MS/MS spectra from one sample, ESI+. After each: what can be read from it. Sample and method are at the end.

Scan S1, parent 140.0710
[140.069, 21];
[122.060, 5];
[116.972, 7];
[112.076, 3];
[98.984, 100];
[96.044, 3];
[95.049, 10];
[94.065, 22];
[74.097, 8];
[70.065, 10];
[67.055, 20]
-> Ion C7H10NO2+, likely [M+H]+ of C7H9NO2; structure open. Observed at 0.3 min.

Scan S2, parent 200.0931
[200.092, 36] precursor;
[182.081, 8] C9H12NO3+ (loss of H2O);
[181.979, 7];
[177.957, 7];
[176.974, 49];
[173.130, 8];
[158.961, 6];
[155.974, 6];
[154.086, 9] C8H12NO2+ (loss of CH2O2);
[154.069, 6];
[138.091, 7] C8H12NO+ (loss of CH2O3);
[136.075, 5] C8H10NO+ (loss of CH2O2 + H2O);
[130.050, 5] C5H8NO3+ (loss of C4H6O);
[128.071, 38] C6H10NO2+ (loss of C3H4O2);
[116.070, 75] C5H10NO2+ (loss of C4H4O2);
[100.075, 22] C5H10NO+;
[98.984, 12];
[96.081, 40] C6H10N+;
[86.096, 38] C5H12N+;
[85.028, 7] C4H5O2+;
[84.081, 10] C5H10N+;
[84.045, 21] C4H6NO+;
[74.097, 42];
[72.081, 51] C4H10N+;
[70.065, 100] C4H8N+;
[68.050, 7] C4H6N+;
[58.975, 4];
[50.013, 4]
-> Ion C9H14NO4+, likely [M+H]+ of C9H13NO4; structure open. Estimated probability 0.78. Observed at 0.4 min.

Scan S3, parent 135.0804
[135.080, 100] precursor;
[125.961, 8];
[119.867, 1];
[118.967, 2];
[118.073, 1];
[117.960, 17];
[117.070, 18] C9H9+ (loss of H2O);
[115.054, 2];
[108.958, 2];
[107.950, 9];
[107.085, 13] C8H11+ (loss of CO);
[107.049, 18] C7H7O+ (loss of C2H4);
[105.070, 3] C8H9+ (loss of CH2O);
[94.943, 7];
[93.070, 13] C7H9+ (loss of C2H2O);
[91.054, 12] C7H7+ (loss of C2H4O);
[90.948, 10];
[89.940, 2];
[81.070, 1] C6H9+ (loss of C3H2O);
[81.034, 16] C5H5O+ (loss of C4H6);
[80.058, 1];
[79.054, 24] C6H7+ (loss of C3H4O);
[76.933, 17];
[72.937, 15];
[71.930, 2];
[67.055, 9] C5H7+ (loss of C4H4O);
[55.935, 28];
[55.018, 9] C3H3O+ (loss of C6H8)
-> Composition C9H11O+; not identified further. Estimated probability 1.00. Observed at 3.3 min.

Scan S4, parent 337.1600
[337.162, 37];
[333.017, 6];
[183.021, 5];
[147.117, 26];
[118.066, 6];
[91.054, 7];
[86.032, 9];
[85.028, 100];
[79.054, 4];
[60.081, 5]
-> Fragments with one fitting formula: 147.117 C11H15+, 91.054 C7H7+, 85.028 C4H5O2+. Possible markers: 85.028 (the acylcarnitine marker). Observed at 3.9 min.

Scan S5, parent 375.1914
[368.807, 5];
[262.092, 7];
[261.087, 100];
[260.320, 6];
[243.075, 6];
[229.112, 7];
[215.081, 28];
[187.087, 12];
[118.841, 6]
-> Formula candidates: C20H27N2O5+ 0.53. If right, neutral C20H26N2O5, [M+H]+. Under C20H27N2O5+: fragment formulas: 261.087 C13H13N2O4+, 243.075 C13H11N2O3+, 215.081 C12H11N2O2+, 187.087 C11H11N2O+. Observed at 3.1 min.

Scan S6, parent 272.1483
[272.149, 7] precursor;
[196.097, 34] C10H14NO3+ (loss of C3H8O2);
[159.028, 15];
[128.071, 100] C6H10NO2+;
[123.148, 4];
[113.003, 3];
[100.075, 21] C5H10NO+;
[84.081, 3];
[70.065, 8] C4H8N+;
[63.011, 3]
-> Ion formula probably C13H22NO5+. Estimated probability 0.63. Observed at 0.6 min.

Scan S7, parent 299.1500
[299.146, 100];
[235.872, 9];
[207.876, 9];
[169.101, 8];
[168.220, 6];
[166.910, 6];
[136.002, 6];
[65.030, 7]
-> Ion formula probably C15H24NO3S+. The selected precursor is its M+1 isotope peak. Observed at 3.8 min.

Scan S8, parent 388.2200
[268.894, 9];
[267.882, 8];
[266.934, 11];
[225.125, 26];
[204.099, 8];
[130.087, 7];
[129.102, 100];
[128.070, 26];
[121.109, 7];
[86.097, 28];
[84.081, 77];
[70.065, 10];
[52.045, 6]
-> Fragments with one fitting formula: 130.087 C6H12NO2+, 129.102 C6H13N2O+, 128.070 C6H10NO2+, 86.097 C5H12N+, 84.081 C5H10N+, 70.065 C4H8N+. Possible markers: 86.097 (leucine or isoleucine immonium), 84.081 (lysine or pipecolate immonium). Observed at 0.4 min.

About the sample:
Species: Mus musculus
Instrument: Q Exactive
Sex: female
Extract: methanol-water (1:1)
Material: kidney
Method: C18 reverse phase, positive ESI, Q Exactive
Project: ABX 3D Mouse Plates 17-21
Keywords: Antibiotics, mouse models
Accession: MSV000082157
